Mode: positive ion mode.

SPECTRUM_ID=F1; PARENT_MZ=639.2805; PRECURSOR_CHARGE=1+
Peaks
220.7807 ... 157
328.0134 ... 26
421.2386 ... 43
465.2276 ... 157 = C28H33O6+
479.2440 ... 47
480.2526 ... 71
503.2436 ... 160
507.2764 ... 25
521.2545 ... 88
537.2496 ... 59 = C32H33N4O4+
552.2728 ... 101
561.2499 ... 28
565.2441 ... 873 = C33H33N4O5+
579.2599 ... 83 = C34H35N4O5+
580.2685 ... 116
607.2550 ... 72 = C35H35N4O6+
621.2708 ... 107 = C36H37N4O6+
639.2812 ... 999 = C36H39N4O7+ (precursor)
Best ion formula, uncertain: C36H39N4O7+. RT = 12.2 min

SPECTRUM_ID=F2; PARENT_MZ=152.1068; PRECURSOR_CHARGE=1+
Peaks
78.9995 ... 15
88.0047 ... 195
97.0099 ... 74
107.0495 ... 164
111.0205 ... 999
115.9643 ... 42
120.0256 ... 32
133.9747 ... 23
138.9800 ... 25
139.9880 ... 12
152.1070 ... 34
Best ion formula, uncertain: C9H14NO+. Some main peaks are unassigned, so the spectrum may be mixed. RT = 12.3 min

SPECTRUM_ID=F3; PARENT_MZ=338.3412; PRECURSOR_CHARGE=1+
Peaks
57.0706 ... 116 = C4H9+
69.0705 ... 188 = C5H9+
71.0861 ... 92 = C5H11+
81.0704 ... 129 = C6H9+
83.0861 ... 240 = C6H11+
85.1017 ... 66 = C6H13+
95.0860 ... 142 = C7H11+
97.1016 ... 235 = C7H13+
109.1014 ... 101 = C8H13+
111.1171 ... 118 = C8H15+
114.0916 ... 82 = C6H12NO+
121.1013 ... 95 = C9H13+
135.1168 ... 105 = C10H15+
149.1325 ... 94 = C11H17+
256.2634 ... 67 = C16H34NO+
303.3043 ... 171 = C22H39+
321.3149 ... 247 = C22H41O+
338.3414 ... 999 = C22H44NO+ (precursor)
Ion C22H44NO+, likely [M+H]+ of C22H43NO; structure open. Likely class: Fatty Acyls. RT = 12.4 min

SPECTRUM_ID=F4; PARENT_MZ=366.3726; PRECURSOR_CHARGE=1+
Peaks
57.0706 ... 104 = C4H9+
69.0704 ... 125 = C5H9+
71.0862 ... 64 = C5H11+
81.0703 ... 111 = C6H9+
83.0861 ... 192 = C6H11+
85.1016 ... 73 = C6H13+
95.0858 ... 108 = C7H11+
97.1016 ... 192 = C7H13+
109.1014 ... 120 = C8H13+
111.1170 ... 110 = C8H15+
114.0916 ... 60 = C6H12NO+
121.1014 ... 98 = C9H13+
135.1167 ... 75 = C10H15+
215.1172 ... 871
284.2948 ... 236 = C18H38NO+
331.3351 ... 94
349.3454 ... 167
366.3727 ... 999 = C24H48NO+ (precursor)
Best ion formula, uncertain: C24H48NO+. RT = 12.4 min

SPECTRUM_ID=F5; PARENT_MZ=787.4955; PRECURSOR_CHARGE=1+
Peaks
56.0061 ... 31
57.0706 ... 43 = C4H9+
85.0289 ... 45 = C4H5O2+
85.8683 ... 28
95.0860 ... 50 = C7H11+
122.9263 ... 29
188.1545 ... 40
243.0838 ... 65 = C9H16NaO6+
301.7079 ... 41
313.1770 ... 647 = C18H26NaO3+
313.2736 ... 65 = C19H37O3+
497.3076 ... 587
531.2560 ... 207 = C27H40NaO9+
625.4382 ... 37
654.7474 ... 30
719.6945 ... 81
757.2205 ... 37
787.4951 ... 999 = C43H72NaO11+ (precursor)
Ion C43H72NaO11+, likely [M+Na]+ of C43H72O11; structure open. RT = 12.4 min

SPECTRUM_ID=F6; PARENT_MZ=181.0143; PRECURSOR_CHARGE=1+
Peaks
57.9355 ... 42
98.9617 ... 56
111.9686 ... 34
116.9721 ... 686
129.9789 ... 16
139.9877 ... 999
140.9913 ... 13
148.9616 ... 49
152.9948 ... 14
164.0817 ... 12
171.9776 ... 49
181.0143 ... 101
Reads as inorganic or metal-containing ion. RT = 12.4 min

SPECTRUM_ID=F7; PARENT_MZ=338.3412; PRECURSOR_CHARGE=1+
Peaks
57.0706 ... 134 = C4H9+
69.0705 ... 184 = C5H9+
71.0862 ... 114 = C5H11+
81.0704 ... 119 = C6H9+
83.0861 ... 223 = C6H11+
95.0859 ... 135 = C7H11+
97.1016 ... 214 = C7H13+
100.0761 ... 73 = C5H10NO+
109.1015 ... 102 = C8H13+
111.1171 ... 123 = C8H15+
114.0916 ... 86 = C6H12NO+
121.1013 ... 74 = C9H13+
135.1168 ... 103 = C10H15+
149.1325 ... 83 = C11H17+
256.2632 ... 86 = C16H34NO+
303.3044 ... 157 = C22H39+
321.3150 ... 244 = C22H41O+
338.3414 ... 999 = C22H44NO+ (precursor)
Ion C22H44NO+, likely [M+H]+ of C22H43NO; structure open. Likely class: Fatty Acyls. RT = 12.5 min

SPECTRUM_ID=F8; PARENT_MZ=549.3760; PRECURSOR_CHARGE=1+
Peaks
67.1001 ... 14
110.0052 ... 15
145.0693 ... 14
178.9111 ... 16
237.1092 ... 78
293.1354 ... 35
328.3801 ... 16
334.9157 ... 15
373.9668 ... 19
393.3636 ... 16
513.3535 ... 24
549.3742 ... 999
Best ion formula, uncertain: C30H54NaO7+. RT = 12.5 min

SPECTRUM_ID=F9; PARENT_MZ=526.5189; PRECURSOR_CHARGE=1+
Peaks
57.0706 ... 24 = C4H9+
70.0657 ... 22 = C4H8N+
71.0861 ... 31 = C5H11+
74.0347 ... 19
88.0761 ... 128 = C4H10NO+
89.0601 ... 63
133.0858 ... 71
146.8763 ... 20
234.9630 ... 24
267.8760 ... 22
270.2788 ... 456 = C17H36NO+
283.2628 ... 554 = C18H35O2+
288.2908 ... 32 = C17H38NO2+
314.9691 ... 23
327.2012 ... 63
374.1551 ... 24
485.3609 ... 39
526.5189 ... 999 = C33H68NO3+ (precursor)
Best ion formula, uncertain: C33H68NO3+. RT = 12.5 min

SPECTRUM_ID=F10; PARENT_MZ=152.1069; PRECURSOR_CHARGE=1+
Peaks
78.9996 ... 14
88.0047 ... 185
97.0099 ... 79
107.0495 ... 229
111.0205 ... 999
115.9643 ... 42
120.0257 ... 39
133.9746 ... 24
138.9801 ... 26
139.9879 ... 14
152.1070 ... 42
Best ion formula, uncertain: C9H14NO+. Some main peaks are unassigned, so the spectrum may be mixed. RT = 12.5 min

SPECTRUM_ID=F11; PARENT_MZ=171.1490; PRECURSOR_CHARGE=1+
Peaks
55.0549 ... 13
72.0450 ... 217 = C3H6NO+
83.0860 ... 57 = C6H11+
89.0714 ... 443 = C3H9N2O+
100.1124 ... 37 = C6H14N+
130.1227 ... 7
130.1590 ... 14
171.1490 ... 999 = C9H19N2O+ (precursor)
Ion C9H19N2O+, likely [M+H]+ of C9H18N2O; structure open. RT = 12.6 min.
Possible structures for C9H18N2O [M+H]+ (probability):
- 0.28 3-Cyclohexyl-1,1-dimethylurea, CN(C)C(=O)NC1CCCCC1
- 0.72 none of these

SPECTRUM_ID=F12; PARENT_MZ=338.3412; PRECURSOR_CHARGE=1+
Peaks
57.0706 ... 79 = C4H9+
69.0705 ... 98 = C5H9+
71.0862 ... 58 = C5H11+
81.0704 ... 75 = C6H9+
83.0861 ... 147 = C6H11+
95.0859 ... 77 = C7H11+
97.1015 ... 128 = C7H13+
100.0760 ... 42 = C5H10NO+
109.1014 ... 54 = C8H13+
111.1171 ... 71 = C8H15+
114.0916 ... 41 = C6H12NO+
121.1012 ... 48 = C9H13+
135.1168 ... 69 = C10H15+
149.1323 ... 52 = C11H17+
256.2632 ... 330 = C16H34NO+
303.3042 ... 95 = C22H39+
321.3148 ... 150 = C22H41O+
338.3412 ... 999 = C22H44NO+ (precursor)
Tentatively the lipid FA 22:1 amide (C22H43NO, [M+H]+). RT = 12.6 min

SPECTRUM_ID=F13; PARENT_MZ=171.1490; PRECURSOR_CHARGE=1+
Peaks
55.0550 ... 13
72.0450 ... 239 = C3H6NO+
83.0861 ... 62 = C6H11+
89.0714 ... 486 = C3H9N2O+
100.1124 ... 33 = C6H14N+
130.1227 ... 7
130.1593 ... 11
171.1491 ... 999 = C9H19N2O+ (precursor)
Ion C9H19N2O+, likely [M+H]+ of C9H18N2O; structure open. RT = 12.7 min.
Possible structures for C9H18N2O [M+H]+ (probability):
- 0.28 3-Cyclohexyl-1,1-dimethylurea, CN(C)C(=O)NC1CCCCC1
- 0.72 none of these

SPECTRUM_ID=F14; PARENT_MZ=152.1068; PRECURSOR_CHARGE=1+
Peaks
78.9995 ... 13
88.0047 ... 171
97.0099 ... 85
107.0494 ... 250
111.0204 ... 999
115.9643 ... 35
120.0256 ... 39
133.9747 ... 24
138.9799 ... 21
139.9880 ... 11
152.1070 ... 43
Best ion formula, uncertain: C9H14NO+. Some main peaks are unassigned, so the spectrum may be mixed. RT = 12.7 min

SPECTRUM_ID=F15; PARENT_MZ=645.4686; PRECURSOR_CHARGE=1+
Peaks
62.0120 ... 13
65.0515 ... 14
103.9285 ... 15
126.1017 ... 18
188.9380 ... 15
203.8200 ... 15
333.2041 ... 116 = C18H30NaO4+
389.2299 ... 57 = C21H34NaO5+
463.4409 ... 15
536.1047 ... 16
539.0538 ... 21
645.4713 ... 999 = C37H66NaO7+ (precursor)
Best ion formula, uncertain: C37H66NaO7+. A better scan would help confirm this. RT = 12.7 min.
Possible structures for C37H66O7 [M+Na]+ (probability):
- 0.15 Bullatacin, CCCCCCCCCCC(O)C1CCC(C2CCC(C(O)CCCCCCCCCCC(O)CC3=CC(C)OC3=O)O2)O1
- 0.85 none of these

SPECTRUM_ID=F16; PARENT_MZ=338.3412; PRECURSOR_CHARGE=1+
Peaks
57.0706 ... 108 = C4H9+
69.0705 ... 150 = C5H9+
71.0861 ... 99 = C5H11+
81.0704 ... 100 = C6H9+
83.0861 ... 194 = C6H11+
95.0860 ... 119 = C7H11+
97.1016 ... 196 = C7H13+
109.1015 ... 85 = C8H13+
111.1171 ... 93 = C8H15+
114.0916 ... 77 = C6H12NO+
121.1013 ... 76 = C9H13+
135.1168 ... 99 = C10H15+
149.1325 ... 76 = C11H17+
214.8716 ... 86
256.2632 ... 226 = C16H34NO+
303.3042 ... 125 = C22H39+
321.3149 ... 189 = C22H41O+
338.3413 ... 999 = C22H44NO+ (precursor)
Tentatively the lipid FA 22:1 amide (C22H43NO, [M+H]+). RT = 12.7 min

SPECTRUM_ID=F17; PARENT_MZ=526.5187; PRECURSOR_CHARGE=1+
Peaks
57.0707 ... 22 = C4H9+
70.0657 ... 21 = C4H8N+
71.0861 ... 31 = C5H11+
88.0761 ... 112 = C4H10NO+
89.0602 ... 95
102.0915 ... 26 = C5H12NO+
133.0860 ... 52
177.1120 ... 24
221.0076 ... 38
221.0292 ... 82
221.0415 ... 90
221.0554 ... 21
234.0262 ... 26
270.2788 ... 446 = C17H36NO+
283.2627 ... 511 = C18H35O2+
288.2896 ... 21 = C17H38NO2+
327.2015 ... 45
526.5189 ... 999 = C33H68NO3+ (precursor)
Best ion formula, uncertain: C33H68NO3+. RT = 12.8 min

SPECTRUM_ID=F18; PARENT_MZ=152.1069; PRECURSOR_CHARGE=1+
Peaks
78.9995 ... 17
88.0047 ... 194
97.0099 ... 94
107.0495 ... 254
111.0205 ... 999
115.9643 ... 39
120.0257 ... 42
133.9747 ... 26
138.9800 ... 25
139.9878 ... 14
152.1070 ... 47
Best ion formula, uncertain: C9H14NO+. Some main peaks are unassigned, so the spectrum may be mixed. RT = 12.8 min

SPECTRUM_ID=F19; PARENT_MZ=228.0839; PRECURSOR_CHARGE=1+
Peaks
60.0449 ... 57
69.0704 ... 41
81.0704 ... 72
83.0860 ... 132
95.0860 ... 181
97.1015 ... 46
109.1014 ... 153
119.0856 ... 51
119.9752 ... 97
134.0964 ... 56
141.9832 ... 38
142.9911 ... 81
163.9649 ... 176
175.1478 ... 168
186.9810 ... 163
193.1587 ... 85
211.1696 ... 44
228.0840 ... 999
Low-mass fragments fit 69.0704 C5H9+, 60.0449 C2H6NO+. RT = 12.8 min

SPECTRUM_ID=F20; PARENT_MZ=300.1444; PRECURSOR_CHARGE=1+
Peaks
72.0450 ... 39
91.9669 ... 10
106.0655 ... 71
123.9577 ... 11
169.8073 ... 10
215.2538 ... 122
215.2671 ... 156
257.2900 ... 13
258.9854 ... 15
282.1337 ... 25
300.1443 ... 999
Losses from the precursor: H2O to 282.1337. Low-mass fragments fit 106.0655 C7H8N+, 72.0450 C3H6NO+. RT = 12.9 min

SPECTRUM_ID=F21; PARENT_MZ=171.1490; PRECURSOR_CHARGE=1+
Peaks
55.0550 ... 13
72.0450 ... 250 = C3H6NO+
83.0861 ... 56 = C6H11+
89.0714 ... 491 = C3H9N2O+
100.1125 ... 61 = C6H14N+
130.1590 ... 14
171.1491 ... 999 = C9H19N2O+ (precursor)
Ion C9H19N2O+, likely [M+H]+ of C9H18N2O; structure open. RT = 12.9 min.
Possible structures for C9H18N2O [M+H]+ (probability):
- 0.28 3-Cyclohexyl-1,1-dimethylurea, CN(C)C(=O)NC1CCCCC1
- 0.72 none of these

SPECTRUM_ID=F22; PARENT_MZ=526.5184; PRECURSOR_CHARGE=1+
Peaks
57.0706 ... 28 = C4H9+
61.9563 ... 21
71.0862 ... 19
88.0762 ... 96 = C4H10NO+
89.0601 ... 68
94.0418 ... 19
102.0918 ... 30 = C5H12NO+
133.0856 ... 36
221.0012 ... 31
221.0245 ... 92
221.0375 ... 94
270.2787 ... 429 = C17H36NO+
283.2628 ... 473 = C18H35O2+
288.2889 ... 39
289.7867 ... 23
310.1302 ... 19
411.2813 ... 21
526.5189 ... 999 = C33H68NO3+ (precursor)
Best ion formula, uncertain: C33H68NO3+. RT = 12.9 min

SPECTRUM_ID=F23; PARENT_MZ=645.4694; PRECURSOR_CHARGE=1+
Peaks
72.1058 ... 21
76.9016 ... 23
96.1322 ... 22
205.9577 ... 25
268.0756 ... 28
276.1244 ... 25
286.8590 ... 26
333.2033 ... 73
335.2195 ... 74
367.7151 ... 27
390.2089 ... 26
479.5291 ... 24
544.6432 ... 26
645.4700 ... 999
Best ion formula, uncertain: C37H66NaO7+. A better scan would help confirm this. RT = 13.0 min

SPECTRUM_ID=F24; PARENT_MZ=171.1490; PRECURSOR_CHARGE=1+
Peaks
55.0550 ... 13
72.0450 ... 239 = C3H6NO+
83.0861 ... 54 = C6H11+
89.0714 ... 475 = C3H9N2O+
100.1125 ... 66 = C6H14N+
130.1592 ... 15
171.1491 ... 999 = C9H19N2O+ (precursor)
Ion C9H19N2O+, likely [M+H]+ of C9H18N2O; structure open. RT = 13.0 min.
Possible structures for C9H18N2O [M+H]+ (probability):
- 0.28 3-Cyclohexyl-1,1-dimethylurea, CN(C)C(=O)NC1CCCCC1
- 0.72 none of these

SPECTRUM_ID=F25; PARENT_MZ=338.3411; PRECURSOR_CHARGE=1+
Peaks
57.0706 ... 138 = C4H9+
69.0705 ... 181 = C5H9+
71.0862 ... 109 = C5H11+
81.0704 ... 117 = C6H9+
83.0861 ... 239 = C6H11+
95.0859 ... 138 = C7H11+
97.1016 ... 213 = C7H13+
100.0761 ... 68 = C5H10NO+
109.1015 ... 107 = C8H13+
111.1171 ... 131 = C8H15+
114.0915 ... 88 = C6H12NO+
121.1013 ... 82 = C9H13+
135.1168 ... 114 = C10H15+
149.1324 ... 87 = C11H17+
256.2634 ... 128 = C16H34NO+
303.3042 ... 161 = C22H39+
321.3149 ... 253 = C22H41O+
338.3414 ... 999 = C22H44NO+ (precursor)
Ion C22H44NO+, likely [M+H]+ of C22H43NO; structure open. Likely class: Fatty Acyls. RT = 13.0 min

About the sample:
Source given for the study: Synechococcus and Environmental
MS platform: Q-Exactive HF
Preparation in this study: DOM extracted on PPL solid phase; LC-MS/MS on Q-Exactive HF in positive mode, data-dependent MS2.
Method: Q-Exactive HF, positive mode, MS2
Data set: InterLab DOM Comparison Lab 8 - Raw and mzML files
Accession: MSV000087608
